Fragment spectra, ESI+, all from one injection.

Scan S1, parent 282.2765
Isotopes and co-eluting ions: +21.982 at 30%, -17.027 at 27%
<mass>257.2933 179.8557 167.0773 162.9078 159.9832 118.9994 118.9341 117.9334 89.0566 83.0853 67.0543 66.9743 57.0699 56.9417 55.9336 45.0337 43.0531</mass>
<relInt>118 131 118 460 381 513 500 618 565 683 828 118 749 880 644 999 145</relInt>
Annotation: Ion formula C18H36NO+; adduct and structure open. A better scan would help confirm this. Some main peaks are unassigned, so the spectrum may be mixed. RT = 1373 s CE 20.

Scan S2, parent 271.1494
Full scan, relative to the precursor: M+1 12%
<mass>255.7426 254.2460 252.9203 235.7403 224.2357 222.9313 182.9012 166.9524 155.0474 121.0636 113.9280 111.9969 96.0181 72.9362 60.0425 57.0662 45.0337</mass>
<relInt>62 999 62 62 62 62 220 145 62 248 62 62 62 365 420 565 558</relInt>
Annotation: Low-mass fragments fit 60.0425 C2H6NO+, 45.0337 C2H5O+. RT = 1373 s CE 20.

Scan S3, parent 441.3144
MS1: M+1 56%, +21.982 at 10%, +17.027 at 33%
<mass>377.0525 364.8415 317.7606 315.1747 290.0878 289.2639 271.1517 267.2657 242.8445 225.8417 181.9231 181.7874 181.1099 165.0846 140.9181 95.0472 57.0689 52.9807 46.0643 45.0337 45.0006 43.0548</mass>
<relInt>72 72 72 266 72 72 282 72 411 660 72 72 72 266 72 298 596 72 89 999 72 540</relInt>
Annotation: Low-mass fragments fit 57.0689 C4H9+, 46.0643 C2H8N+, 45.0337 C2H5O+, 43.0548 C3H7+. RT = 1373 s CE 20.

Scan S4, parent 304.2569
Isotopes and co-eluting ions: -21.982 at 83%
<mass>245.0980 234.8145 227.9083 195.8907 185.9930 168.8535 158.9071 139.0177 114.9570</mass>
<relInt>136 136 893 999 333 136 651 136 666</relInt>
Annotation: Ion formula probably C18H35NNaO+. Another ion of the same compound would help confirm this. Some main peaks are unassigned, so the spectrum may be mixed. RT = 1373 s CE 20.

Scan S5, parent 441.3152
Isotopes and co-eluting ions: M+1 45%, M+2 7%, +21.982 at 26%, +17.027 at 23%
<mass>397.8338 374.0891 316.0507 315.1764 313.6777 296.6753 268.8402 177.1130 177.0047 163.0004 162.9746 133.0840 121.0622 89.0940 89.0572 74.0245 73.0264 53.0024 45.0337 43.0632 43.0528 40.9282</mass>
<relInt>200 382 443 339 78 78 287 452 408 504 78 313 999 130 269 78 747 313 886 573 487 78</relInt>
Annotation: Low-mass fragments fit 89.0940 C5H13O+, 74.0245 C2H4NO2+, 73.0264 C3H5O2+, 45.0337 C2H5O+, 43.0528 C3H7+. RT = 1374 s CE 20.

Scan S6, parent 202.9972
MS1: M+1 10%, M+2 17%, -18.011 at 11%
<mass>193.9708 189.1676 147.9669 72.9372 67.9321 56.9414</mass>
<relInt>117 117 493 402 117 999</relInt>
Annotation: Reads as inorganic or metal-containing ion. RT = 1374 s CE 20.

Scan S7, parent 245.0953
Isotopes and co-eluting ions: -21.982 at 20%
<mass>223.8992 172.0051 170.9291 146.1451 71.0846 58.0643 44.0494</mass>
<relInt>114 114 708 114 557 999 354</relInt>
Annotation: Low-mass fragments fit 71.0846 C5H11+, 58.0643 C3H8N+, 44.0494 C2H6N+. RT = 1374 s CE 20.

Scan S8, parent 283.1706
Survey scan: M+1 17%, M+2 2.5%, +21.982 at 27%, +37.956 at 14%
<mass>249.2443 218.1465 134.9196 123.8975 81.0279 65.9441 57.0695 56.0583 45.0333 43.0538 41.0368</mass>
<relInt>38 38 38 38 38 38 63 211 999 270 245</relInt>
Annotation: Ion formula probably C12H27O7+. This spectrum alone may not be enough to confirm it. RT = 1374 s CE 20.
Peak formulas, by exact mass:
- 41.0368 C3H5+
- 43.0538 C3H7+
- 45.0333 C2H5O+
- 57.0695 C4H9+
Possible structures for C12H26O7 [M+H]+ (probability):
- 0.30 Hexaethylene glycol, OCCOCCOCCOCCOCCOCCO
- 0.70 not listed

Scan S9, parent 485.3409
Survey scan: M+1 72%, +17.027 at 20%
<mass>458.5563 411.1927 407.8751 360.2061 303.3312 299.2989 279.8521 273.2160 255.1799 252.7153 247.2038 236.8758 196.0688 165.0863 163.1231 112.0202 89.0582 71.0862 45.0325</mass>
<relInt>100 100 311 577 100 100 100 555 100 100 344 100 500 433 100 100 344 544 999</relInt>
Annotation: Low-mass fragments fit 89.0582 C4H9O2+, 71.0862 C5H11+, 45.0325 C2H5O+. Commonly read as 89.0582 (polyethylene glycol unit), though other structures fit. RT = 1374 s CE 20.

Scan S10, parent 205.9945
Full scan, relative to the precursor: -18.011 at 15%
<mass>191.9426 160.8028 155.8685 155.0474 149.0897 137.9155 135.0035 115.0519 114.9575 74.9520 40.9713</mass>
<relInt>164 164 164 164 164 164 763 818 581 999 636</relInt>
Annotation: Reads as inorganic or metal-containing ion. RT = 1374 s CE 20.

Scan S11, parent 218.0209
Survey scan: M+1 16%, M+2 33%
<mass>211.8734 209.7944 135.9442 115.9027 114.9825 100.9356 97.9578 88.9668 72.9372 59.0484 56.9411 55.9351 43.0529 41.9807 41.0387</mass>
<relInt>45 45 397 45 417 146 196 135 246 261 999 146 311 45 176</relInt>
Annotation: Reads as inorganic or metal-containing ion. RT = 1375 s CE 20.

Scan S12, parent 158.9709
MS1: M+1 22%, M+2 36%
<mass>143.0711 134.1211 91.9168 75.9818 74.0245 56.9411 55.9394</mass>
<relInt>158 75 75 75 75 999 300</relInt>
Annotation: Reads as inorganic or metal-containing ion. RT = 1375 s CE 20.

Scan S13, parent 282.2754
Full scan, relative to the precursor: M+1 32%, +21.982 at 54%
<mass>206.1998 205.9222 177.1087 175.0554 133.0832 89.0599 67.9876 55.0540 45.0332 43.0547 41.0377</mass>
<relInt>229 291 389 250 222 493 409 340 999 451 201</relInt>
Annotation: Ion formula C18H36NO+; adduct and structure open. A better scan would help confirm this. RT = 1375 s CE 20.
Peak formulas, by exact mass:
- 41.0377 C3H5+
- 43.0547 C3H7+
- 45.0332 C2H5O+
- 55.0540 C4H7+
Possible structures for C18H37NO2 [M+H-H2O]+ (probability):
- 0.36 Palmitoylethanolamide, CCCCCCCCCCCCCCCC(=O)NCCO
- 0.64 not listed

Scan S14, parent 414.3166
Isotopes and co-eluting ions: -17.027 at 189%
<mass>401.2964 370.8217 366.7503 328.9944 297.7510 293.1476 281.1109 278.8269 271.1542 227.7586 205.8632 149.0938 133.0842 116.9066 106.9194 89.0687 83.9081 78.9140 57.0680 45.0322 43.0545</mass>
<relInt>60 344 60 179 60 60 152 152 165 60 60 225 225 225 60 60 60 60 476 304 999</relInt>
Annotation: Low-mass fragments fit 89.0687 C3H9N2O+, 57.0680 C4H9+, 45.0322 C2H5O+, 43.0545 C3H7+. RT = 1375 s CE 20.

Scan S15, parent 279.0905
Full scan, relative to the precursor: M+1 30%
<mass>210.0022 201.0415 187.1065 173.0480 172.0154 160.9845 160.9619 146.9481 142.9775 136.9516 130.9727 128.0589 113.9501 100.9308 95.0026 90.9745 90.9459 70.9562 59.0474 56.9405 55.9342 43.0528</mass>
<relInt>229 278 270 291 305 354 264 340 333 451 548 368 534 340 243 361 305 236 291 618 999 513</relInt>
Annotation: Low-mass fragments fit 59.0474 C3H7O+, 43.0528 C3H7+. RT = 1375 s CE 20.

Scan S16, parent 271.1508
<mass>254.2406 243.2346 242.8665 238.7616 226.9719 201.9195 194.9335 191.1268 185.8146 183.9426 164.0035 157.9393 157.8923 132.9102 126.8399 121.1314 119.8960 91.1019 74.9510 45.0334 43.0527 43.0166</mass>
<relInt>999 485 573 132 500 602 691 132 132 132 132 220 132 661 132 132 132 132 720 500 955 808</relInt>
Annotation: Low-mass fragments fit 45.0334 C2H5O+, 43.0527 C3H7+, 43.0166 C2H3O+. RT = 1375 s CE 20.

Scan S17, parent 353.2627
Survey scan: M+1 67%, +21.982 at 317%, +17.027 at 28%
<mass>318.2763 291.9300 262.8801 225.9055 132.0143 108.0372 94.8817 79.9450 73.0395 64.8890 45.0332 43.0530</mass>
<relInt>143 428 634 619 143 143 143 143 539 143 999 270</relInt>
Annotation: Low-mass fragments fit 73.0395 C2H5N2O+, 45.0332 C2H5O+, 43.0530 C3H7+. RT = 1376 s CE 20.

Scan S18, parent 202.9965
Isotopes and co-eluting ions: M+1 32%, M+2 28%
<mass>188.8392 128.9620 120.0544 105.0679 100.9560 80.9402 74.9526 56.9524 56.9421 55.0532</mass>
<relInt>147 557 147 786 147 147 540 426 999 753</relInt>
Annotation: Reads as inorganic or metal-containing ion. RT = 1376 s CE 20.

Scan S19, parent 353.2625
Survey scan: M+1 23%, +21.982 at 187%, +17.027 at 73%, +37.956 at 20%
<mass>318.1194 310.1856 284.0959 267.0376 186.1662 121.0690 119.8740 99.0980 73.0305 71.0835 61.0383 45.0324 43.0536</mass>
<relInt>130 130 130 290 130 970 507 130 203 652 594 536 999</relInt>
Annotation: Ion formula probably C21H37O4+. Another ion of the same compound would help confirm this. Some main peaks are unassigned, so the spectrum may be mixed. RT = 1376 s CE 20.

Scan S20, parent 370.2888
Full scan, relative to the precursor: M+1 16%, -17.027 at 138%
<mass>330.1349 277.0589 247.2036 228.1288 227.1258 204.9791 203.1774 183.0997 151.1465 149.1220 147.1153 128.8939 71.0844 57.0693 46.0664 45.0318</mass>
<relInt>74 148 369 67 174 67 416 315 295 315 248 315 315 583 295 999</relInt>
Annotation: Ion formula probably C21H40NO4+. A better scan would help confirm this. RT = 1376 s CE 20.
Peak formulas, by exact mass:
- 45.0318 C2H5O+
- 46.0664 C2H8N+
- 57.0693 C4H9+
- 71.0844 C5H11+
- 147.1153 C11H15+
- 151.1465 C11H19+
- 183.0997 C10H15O3+
- 203.1774 C15H23+
- 227.1258 C12H19O4+

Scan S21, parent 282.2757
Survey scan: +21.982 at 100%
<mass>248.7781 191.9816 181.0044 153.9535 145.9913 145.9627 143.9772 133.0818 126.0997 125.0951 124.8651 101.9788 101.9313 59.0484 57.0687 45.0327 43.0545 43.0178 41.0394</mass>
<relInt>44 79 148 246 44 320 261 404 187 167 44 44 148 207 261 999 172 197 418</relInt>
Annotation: Ion formula probably C18H36NO+. A better scan would help confirm this. RT = 1376 s CE 20.
Peak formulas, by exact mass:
- 41.0394 C3H5+
- 43.0178 C2H3O+
- 43.0545 C3H7+
- 45.0327 C2H5O+
- 57.0687 C4H9+
- 59.0484 C3H7O+
- 125.0951 C8H13O+

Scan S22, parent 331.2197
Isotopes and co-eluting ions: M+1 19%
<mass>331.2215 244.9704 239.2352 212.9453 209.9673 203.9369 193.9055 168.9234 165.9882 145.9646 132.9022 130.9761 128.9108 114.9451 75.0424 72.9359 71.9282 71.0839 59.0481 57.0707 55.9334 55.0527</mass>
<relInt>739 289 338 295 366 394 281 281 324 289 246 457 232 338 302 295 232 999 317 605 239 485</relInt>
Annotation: Low-mass fragments fit 75.0424 C3H7O2+, 71.0839 C5H11+, 59.0481 C3H7O+, 57.0707 C4H9+, 55.0527 C4H7+. RT = 1376 s CE 20.

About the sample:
Sample origin: Homo sapiens
Instrument: Bruker TIMS tof MS
Run details: material: urine; extract: FASP filtrate; factor: Metabolite peak Area; chromatography: Reversed phase; Bruker Intensity Solo 1.8 C18-2 (2.1 × 100 mm 1.8 μm 90 Å); sample source: Urine
Title: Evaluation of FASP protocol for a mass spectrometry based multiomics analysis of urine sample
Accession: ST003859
